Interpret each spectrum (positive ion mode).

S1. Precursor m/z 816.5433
    142.943 <8>
    148.006 <58>
    526.294 <100> "C27H45NO7P+"
    527.301 <39>
    528.298 <12>
    544.304 <49> "C27H47NO8P+"
    545.314 <19>
    559.275 <10>
    562.307 <18>
    691.531 <11>
    798.522 <11>
    812.508 <8>
    813.512 <10>
    816.540 <30>
Call: Ion formula probably C47H79NO8P+. tR 579 s.

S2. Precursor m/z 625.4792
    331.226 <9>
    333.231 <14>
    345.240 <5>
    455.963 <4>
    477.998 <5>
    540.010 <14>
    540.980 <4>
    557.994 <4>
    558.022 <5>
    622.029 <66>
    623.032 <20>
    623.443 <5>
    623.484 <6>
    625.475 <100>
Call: Ion formula probably C38H66NaO5+. Another ion of the same compound would help confirm this. Much of the strong signal is not assigned to this ion. tR 587 s.

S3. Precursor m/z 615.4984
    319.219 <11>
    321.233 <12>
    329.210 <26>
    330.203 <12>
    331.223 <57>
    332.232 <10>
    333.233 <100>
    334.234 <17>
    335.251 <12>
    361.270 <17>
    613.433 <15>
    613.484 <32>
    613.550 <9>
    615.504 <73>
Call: Ion formula probably C39H67O5+. This scan alone may not settle the call. tR 591 s.

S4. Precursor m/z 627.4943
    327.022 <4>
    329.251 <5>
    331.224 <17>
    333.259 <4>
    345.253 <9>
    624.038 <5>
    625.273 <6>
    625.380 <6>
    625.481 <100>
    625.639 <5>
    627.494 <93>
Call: The ion is C38H68NaO5+. This scan alone may not settle the call. tR 594 s.

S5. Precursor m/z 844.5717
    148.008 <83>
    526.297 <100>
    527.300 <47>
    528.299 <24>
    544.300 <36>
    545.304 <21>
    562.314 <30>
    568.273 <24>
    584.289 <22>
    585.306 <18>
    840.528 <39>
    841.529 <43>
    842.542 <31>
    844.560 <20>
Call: Ion formula probably C47H84NNaO8P+. tR 595 s.

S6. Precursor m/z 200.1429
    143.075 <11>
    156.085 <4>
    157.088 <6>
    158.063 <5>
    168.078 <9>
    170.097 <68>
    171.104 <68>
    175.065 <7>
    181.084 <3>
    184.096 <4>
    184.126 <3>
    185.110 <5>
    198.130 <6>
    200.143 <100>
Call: By mass alone: 170.097 C12H12N+. Formula candidates: C14H18N+ 0.85. The first would be C14H17N as [M+H]+. tR 598 s.

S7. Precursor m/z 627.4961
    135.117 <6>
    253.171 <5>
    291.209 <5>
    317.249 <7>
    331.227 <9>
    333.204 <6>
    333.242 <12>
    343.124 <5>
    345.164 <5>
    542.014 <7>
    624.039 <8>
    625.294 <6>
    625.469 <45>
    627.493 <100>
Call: The ion is C38H68NaO5+. This scan alone may not settle the call. tR 600 s.

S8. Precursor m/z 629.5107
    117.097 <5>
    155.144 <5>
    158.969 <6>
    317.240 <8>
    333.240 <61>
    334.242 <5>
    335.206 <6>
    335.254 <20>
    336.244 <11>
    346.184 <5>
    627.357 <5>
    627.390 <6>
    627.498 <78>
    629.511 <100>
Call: Ion formula probably C38H70NaO5+. This scan alone may not settle the call. tR 603 s.

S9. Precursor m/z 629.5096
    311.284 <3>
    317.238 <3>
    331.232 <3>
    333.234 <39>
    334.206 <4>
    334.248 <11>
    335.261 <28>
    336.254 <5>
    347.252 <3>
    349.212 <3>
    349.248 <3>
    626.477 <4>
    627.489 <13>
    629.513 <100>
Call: Ion formula probably C38H70NaO5+. This scan alone may not settle the call. tR 604 s.

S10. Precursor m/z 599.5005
    305.237 <10>
    317.193 <9>
    317.243 <100> "C19H34NaO2+"
    318.247 <29>
    599.507 <18> "C37H68NaO4+ precursor"
Call: Ion C37H68NaO4+, likely [M+Na]+ of C37H68O4; structure open. Estimated probability 0.89. tR 632 s.
Ranked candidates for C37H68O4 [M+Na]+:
  8-[(Z)-octadec-9-enoyl]oxynonadec-9-enoic acid, CCCCCCCCC=CCCCCCCCC(=O)OC(C=CCCCCCCCCC)CCCCCCC(=O)O, p=0.20
  methyl (Z,12R)-12-[(Z)-octadec-9-enoyl]oxyoctadec-9-enoate, CCCCCCCCC=CCCCCCCCC(=O)OC(CC=CCCCCCCCC(=O)OC)CCCCCC, p=0.09
  9-[(9Z,12Z)-nonadeca-9,12-dienoyl]oxyoctadecanoic acid, CCCCCCC=CCC=CCCCCCCCC(=O)OC(CCCCCCCCC)CCCCCCCC(=O)O, p=0.05
  none of these, p=0.66

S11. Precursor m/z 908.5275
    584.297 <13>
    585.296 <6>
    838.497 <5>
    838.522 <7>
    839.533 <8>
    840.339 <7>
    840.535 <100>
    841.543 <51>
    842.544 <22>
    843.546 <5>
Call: Ion formula probably C47H81NaO13P+. The selected precursor is its M+1 isotope peak. tR 721 s.

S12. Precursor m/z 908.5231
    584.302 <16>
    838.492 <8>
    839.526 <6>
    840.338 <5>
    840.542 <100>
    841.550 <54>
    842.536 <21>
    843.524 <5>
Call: A weak lead: PI 38:5, C47H81O13P, [M+Na]+. The selected precursor is its M+1 isotope peak. Estimated probability 0.65. tR 723 s.

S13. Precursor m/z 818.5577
    142.947 <9>
    148.006 <65>
    164.925 <9>
    526.294 <100>
    527.299 <29>
    528.307 <15>
    544.295 <39> "C25H48NNaO8P+"
    545.311 <8>
    562.306 <18>
    580.322 <9>
    693.554 <8>
    800.551 <12> "C45H80NNaO7P+ loss of H2O"
    816.496 <9>
    818.548 <30>
Call: Ion formula probably C45H82NNaO8P+. tR 726 s.

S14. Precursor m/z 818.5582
    148.006 <52>
    526.296 <100> "C27H45NO7P+"
    527.294 <30>
    528.292 <9>
    544.213 <6>
    544.311 <41> "C29H48NNaO5P+"
    545.305 <16>
    562.317 <26>
    563.326 <6>
    693.553 <9>
    694.551 <5>
    800.552 <14> "C45H80NNaO7P+ loss of H2O"
    801.568 <6>
    818.560 <34> "C45H82NNaO8P+ precursor"
Call: Ion formula probably C45H82NNaO8P+. tR 728 s.

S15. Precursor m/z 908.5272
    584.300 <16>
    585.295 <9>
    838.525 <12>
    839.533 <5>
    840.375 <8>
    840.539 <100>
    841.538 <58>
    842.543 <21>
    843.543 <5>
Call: Ion formula probably C47H81NaO13P+. The selected precursor is its M+1 isotope peak. tR 730 s.

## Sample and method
Source given for the study: animalia
MS platform: maXis
Preparation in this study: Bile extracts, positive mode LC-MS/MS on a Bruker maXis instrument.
Method: positive mode LC-MS/MS, maXis
Material: bile
Project: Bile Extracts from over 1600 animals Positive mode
